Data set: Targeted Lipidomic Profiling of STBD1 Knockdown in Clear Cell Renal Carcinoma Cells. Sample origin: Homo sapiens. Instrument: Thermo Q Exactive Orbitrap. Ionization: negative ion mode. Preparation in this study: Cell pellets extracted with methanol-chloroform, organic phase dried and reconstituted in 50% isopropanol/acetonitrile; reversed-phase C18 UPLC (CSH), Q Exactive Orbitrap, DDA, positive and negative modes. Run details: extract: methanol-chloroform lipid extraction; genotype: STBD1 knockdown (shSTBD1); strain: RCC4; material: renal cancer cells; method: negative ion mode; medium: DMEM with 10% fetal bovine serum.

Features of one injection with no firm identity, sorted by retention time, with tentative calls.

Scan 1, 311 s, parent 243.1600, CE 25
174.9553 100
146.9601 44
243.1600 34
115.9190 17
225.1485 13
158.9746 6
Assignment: Tentative composition C13H23O4-. Much of the strong signal is not assigned to this ion. The spectrum may be mixed.

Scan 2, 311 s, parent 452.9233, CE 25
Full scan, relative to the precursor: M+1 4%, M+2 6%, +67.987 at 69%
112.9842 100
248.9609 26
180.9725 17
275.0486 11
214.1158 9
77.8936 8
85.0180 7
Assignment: Likely inorganic or metal-containing ion.

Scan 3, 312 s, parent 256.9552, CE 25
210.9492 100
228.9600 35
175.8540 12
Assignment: Likely inorganic or metal-containing ion. A better scan would help confirm this. The spectrum may be mixed.

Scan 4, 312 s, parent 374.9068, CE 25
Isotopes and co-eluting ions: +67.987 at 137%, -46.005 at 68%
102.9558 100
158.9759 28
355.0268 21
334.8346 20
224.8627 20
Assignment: Likely inorganic or metal-containing ion.

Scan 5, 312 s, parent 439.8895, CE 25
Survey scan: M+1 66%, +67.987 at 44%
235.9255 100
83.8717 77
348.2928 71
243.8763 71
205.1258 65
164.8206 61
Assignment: Likely inorganic or metal-containing ion.

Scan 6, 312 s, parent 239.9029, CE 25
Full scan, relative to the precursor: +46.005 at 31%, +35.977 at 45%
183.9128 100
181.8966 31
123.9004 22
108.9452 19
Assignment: Likely inorganic or metal-containing ion.

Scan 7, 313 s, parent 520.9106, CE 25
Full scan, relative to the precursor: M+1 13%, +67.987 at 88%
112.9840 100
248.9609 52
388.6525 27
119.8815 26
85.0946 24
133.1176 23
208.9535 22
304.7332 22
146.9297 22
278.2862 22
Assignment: Likely inorganic or metal-containing ion.

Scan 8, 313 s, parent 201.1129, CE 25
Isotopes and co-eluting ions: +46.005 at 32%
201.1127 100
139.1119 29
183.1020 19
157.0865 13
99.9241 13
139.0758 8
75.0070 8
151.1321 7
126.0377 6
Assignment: Tentative composition C10H17O4-. A better scan would help confirm this.
Assigned peaks: 201.1127 = C10H17O4- (precursor); 183.1020 = C10H15O3-; 157.0865 = C8H13O3-; 139.1119 = C9H15O-; 139.0758 = C8H11O2-

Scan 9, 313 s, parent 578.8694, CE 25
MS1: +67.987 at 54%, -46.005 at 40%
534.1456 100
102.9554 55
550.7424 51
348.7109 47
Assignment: Likely inorganic or metal-containing ion.

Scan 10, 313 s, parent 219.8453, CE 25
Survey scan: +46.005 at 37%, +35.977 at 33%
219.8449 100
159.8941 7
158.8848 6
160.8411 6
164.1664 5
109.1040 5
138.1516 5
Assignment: Likely inorganic or metal-containing ion. A better scan would help confirm this.

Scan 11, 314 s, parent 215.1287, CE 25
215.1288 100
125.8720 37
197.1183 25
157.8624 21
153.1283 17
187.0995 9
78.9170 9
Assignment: Ion C11H19O4-, likely [M-H]- of C11H20O4; structure open. The spectrum may be mixed.

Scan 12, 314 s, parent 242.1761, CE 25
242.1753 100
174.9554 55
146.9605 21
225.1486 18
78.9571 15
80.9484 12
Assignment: Tentative composition C13H24NO3-. This spectrum alone may not be enough to confirm it.

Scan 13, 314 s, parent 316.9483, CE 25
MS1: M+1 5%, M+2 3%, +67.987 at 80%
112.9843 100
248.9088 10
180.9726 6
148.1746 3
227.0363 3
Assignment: Likely inorganic or metal-containing ion.

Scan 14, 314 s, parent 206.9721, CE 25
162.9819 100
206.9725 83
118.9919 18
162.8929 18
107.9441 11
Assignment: Likely inorganic or metal-containing ion. A better scan would help confirm this.

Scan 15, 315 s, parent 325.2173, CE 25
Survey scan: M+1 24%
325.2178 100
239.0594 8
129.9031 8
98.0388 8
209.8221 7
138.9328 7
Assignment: Tentative composition C22H29O2-.

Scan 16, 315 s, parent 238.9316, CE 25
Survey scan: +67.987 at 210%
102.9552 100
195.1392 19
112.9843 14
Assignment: Likely inorganic or metal-containing ion. A better scan would help confirm this.

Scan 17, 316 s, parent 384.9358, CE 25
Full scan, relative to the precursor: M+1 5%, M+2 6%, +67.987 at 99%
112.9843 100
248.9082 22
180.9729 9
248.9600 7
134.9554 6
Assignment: Likely salt cluster ion: C6O6F9Na2-.

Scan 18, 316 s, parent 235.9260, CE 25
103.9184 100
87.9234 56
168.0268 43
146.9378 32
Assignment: Likely inorganic or metal-containing ion.

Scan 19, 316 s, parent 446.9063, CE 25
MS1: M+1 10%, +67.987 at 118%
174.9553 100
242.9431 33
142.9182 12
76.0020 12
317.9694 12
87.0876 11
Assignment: Likely inorganic or metal-containing ion.

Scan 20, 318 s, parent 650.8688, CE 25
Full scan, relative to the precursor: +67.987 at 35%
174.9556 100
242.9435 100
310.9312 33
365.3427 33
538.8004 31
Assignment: Likely inorganic or metal-containing ion.

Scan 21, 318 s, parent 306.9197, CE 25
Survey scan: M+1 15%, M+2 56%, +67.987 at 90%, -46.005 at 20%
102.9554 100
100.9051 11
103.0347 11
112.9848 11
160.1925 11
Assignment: Likely inorganic or metal-containing ion.

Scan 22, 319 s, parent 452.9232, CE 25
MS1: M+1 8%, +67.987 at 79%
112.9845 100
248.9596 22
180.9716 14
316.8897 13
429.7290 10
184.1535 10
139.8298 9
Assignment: Likely inorganic or metal-containing ion.

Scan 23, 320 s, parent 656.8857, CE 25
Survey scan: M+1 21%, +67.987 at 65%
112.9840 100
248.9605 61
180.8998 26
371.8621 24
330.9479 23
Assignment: Likely inorganic or metal-containing ion.

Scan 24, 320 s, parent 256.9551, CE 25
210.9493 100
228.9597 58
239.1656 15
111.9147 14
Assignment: Likely inorganic or metal-containing ion. The spectrum may be mixed.

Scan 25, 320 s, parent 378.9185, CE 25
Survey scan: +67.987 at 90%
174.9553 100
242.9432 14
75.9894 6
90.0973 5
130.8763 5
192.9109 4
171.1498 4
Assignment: Likely inorganic or metal-containing ion.

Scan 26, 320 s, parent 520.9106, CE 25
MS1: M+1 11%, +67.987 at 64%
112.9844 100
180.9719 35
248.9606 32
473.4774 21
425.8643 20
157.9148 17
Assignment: Likely inorganic or metal-containing ion.

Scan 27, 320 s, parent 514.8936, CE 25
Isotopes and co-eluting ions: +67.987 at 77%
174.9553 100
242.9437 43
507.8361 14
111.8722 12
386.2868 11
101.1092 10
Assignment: Likely inorganic or metal-containing ion.

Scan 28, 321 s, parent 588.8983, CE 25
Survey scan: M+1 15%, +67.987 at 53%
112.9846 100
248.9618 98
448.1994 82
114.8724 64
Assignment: Likely inorganic or metal-containing ion.

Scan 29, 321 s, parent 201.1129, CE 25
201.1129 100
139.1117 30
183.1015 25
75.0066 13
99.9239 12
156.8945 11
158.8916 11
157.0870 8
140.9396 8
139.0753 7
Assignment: Tentative composition C10H17O4-. A better scan would help confirm this. The spectrum may be mixed.

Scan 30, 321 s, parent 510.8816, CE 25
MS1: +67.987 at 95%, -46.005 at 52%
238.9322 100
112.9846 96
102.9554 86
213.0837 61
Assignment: Likely inorganic or metal-containing ion.
